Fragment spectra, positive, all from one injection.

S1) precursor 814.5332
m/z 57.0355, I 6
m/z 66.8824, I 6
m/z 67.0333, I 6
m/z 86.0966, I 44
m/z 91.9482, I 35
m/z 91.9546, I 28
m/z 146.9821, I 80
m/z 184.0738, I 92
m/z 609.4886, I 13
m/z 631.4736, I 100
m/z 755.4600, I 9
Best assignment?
The ion is C45H78NNaO8P+. Class: Glycerophospholipids. A better scan would help confirm this. Estimated probability 0.97. tR 459 s. Collision energy 27.5.
Peaks: 86.0966: C5H12N+; 146.9821: C2H5NaO4P+; 755.4600: C42H69NaO8P+ loss of C3H9N

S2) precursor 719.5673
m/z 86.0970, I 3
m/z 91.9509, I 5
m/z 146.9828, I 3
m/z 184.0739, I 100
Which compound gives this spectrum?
Ion C39H80N2O7P+, likely [M+H]+ of C39H79N2O7P; structure open. Estimated probability 0.84. tR 465 s. Collision energy 27.5.
Peaks: 184.0739: C5H15NO4P+

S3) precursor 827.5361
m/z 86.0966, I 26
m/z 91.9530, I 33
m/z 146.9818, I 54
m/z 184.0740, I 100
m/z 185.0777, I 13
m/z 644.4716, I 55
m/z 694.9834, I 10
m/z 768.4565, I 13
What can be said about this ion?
Tentative composition C46H78NNaO8P+. Class: Glycerophospholipids. What was isolated is the M+1 isotope of that ion. Estimated probability 0.82. tR 461 s. Collision energy 27.5.

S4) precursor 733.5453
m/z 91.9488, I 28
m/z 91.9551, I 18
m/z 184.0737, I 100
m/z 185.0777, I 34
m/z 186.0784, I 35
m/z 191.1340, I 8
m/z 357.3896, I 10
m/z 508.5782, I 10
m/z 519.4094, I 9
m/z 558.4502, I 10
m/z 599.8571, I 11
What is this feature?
Tentative composition C39H78N2O8P+. Another ion of the same compound would help confirm this. Estimated probability 0.71. tR 465 s. Collision energy 27.5.
Peaks: 184.0737: C5H15NO4P+

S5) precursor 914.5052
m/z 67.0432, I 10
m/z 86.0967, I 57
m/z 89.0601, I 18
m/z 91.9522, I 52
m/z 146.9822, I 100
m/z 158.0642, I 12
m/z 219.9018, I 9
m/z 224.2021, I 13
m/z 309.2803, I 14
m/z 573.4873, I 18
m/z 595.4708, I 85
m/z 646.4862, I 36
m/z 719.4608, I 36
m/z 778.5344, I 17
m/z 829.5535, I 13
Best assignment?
Small ions: 89.0601 C4H9O2+, 86.0967 C5H12N+. tR 459 s. Collision energy 27.5.

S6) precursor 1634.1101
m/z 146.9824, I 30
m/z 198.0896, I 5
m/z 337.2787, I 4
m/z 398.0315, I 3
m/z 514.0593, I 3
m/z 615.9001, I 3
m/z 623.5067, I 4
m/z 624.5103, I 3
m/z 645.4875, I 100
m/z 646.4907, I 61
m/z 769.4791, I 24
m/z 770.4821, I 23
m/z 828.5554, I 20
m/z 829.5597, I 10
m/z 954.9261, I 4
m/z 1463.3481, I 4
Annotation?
Tentative composition C92H160N2NaO16P2+. Another ion of the same compound would help confirm this. Some main peaks are unassigned, so the spectrum may be mixed. tR 464 s. Collision energy 27.5.

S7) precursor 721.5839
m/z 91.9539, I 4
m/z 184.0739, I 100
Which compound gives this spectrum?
Probably SM 34:0;O3, C39H81N2O7P, as [M+H]+. A better scan would help confirm this. Estimated probability 0.78. tR 461 s. Collision energy 27.5.
Peaks: 184.0739: C5H15NO4P+

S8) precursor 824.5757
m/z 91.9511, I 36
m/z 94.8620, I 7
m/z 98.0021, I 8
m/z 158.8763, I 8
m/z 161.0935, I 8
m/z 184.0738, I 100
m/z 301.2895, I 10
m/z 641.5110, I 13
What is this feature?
Probably PC 38:5;O, C46H82NO9P, as [M+H]+. A better scan would help confirm this. Estimated probability 0.74. tR 465 s. Collision energy 27.5.
Peaks: 184.0738: C5H15NO4P+; 301.2895: C22H37+

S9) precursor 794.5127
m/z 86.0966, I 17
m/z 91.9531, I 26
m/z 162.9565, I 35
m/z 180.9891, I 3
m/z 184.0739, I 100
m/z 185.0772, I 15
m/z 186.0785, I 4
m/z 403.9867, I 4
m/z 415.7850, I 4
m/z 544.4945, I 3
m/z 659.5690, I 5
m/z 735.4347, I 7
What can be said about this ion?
A weak lead: PC 34:3, C42H78NO8P, [M+K]+. Another ion of the same compound would help confirm this. Estimated probability 0.69. tR 464 s. Collision energy 27.5.
Peaks: 86.0966: C5H12N+; 162.9565: C2H5KO4P+; 735.4347: C39H69KO8P+ loss of C3H9N

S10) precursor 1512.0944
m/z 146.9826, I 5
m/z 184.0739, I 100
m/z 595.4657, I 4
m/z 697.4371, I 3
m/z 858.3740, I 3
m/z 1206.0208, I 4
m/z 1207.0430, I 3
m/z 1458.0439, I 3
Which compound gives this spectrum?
Probably PC 34:3, C42H78NO8P, as [2M+H]+. Another ion of the same compound would help confirm this. Estimated probability 0.88. tR 461 s. Collision energy 27.5.
Peaks: 184.0739: C5H15NO4P+

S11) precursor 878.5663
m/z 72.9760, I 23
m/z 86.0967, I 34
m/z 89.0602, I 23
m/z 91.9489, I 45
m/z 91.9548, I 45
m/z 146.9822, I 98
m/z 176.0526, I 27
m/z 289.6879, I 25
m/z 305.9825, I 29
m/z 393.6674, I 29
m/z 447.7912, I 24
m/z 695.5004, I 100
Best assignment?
Ion C50H82NNaO8P+, likely [M+Na]+ of C50H82NO8P; structure open. Class: Glycerophospholipids. Estimated probability 0.74. tR 462 s. Collision energy 27.5.
Peaks: 86.0967: C5H12N+; 146.9822: C2H5NaO4P+; 176.0526: C4H11NNaO5+

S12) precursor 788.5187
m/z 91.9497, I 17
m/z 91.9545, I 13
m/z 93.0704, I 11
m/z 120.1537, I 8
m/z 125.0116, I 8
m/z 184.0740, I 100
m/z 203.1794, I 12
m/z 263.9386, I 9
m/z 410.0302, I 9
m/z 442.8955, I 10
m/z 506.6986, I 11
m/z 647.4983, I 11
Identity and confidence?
Tentative composition C45H75NO8P+. Class: Glycerophospholipids. A better scan would help confirm this. Estimated probability 0.83. tR 465 s. Collision energy 27.5.
Peaks: 93.0704: C7H9+; 184.0740: C5H15NO4P+; 203.1794: C15H23+

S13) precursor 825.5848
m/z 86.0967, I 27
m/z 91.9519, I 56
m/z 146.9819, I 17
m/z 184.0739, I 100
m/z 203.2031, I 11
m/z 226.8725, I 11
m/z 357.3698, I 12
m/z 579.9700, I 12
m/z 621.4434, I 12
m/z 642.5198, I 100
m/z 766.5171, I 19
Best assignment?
Probably PC 38:5;O, C46H82NO9P, as [M+H]+. What was isolated is the M+1 isotope of that ion. Estimated probability 0.73. tR 459 s. Collision energy 27.5.

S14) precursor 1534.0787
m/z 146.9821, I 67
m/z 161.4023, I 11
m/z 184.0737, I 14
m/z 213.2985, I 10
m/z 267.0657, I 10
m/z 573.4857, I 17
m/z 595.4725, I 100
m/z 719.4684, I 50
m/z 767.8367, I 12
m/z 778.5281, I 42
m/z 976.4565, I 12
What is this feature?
The ion is C84H156N2NaO16P2+. Another ion of the same compound would help confirm this. Some main peaks are unassigned, so the spectrum may be mixed. tR 461 s. Collision energy 27.5.

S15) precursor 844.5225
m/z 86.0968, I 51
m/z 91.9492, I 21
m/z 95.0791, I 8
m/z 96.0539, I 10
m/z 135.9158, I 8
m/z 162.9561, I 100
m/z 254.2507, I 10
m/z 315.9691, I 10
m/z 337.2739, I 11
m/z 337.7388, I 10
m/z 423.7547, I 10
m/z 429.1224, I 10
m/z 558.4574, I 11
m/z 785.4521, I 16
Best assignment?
Probably PC 38:6, C46H80NO8P, as [M+K]+. Another ion of the same compound would help confirm this. Estimated probability 0.72. tR 459 s. Collision energy 27.5.
Peaks: 86.0968: C5H12N+; 162.9561: C2H5KO4P+; 254.2507: C16H32NO+; 337.2739: C21H37O3+; 429.1224: C21H27KO5P+; 785.4521: C43H71KO8P+ loss of C3H9N

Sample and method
MS platform: Thermo Q Exactive Orbitrap
Run type: pooled QC
Sample: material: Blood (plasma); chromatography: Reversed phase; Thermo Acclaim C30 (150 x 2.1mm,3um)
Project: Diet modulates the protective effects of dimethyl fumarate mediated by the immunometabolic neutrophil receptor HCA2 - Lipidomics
